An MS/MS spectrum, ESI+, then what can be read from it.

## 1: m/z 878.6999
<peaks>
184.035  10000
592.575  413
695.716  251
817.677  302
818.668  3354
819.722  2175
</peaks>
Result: Tentative composition C52H97NO7P+. This scan alone may not settle the call. Much of the strong signal is not assigned to this ion. tR 24.1 min.

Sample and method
Source: Homo sapiens
Mass spectrometer: LTQ Velos ETD
Method: LC-MS/MS lipidomics, positive mode
Material: blood plasma
Clinical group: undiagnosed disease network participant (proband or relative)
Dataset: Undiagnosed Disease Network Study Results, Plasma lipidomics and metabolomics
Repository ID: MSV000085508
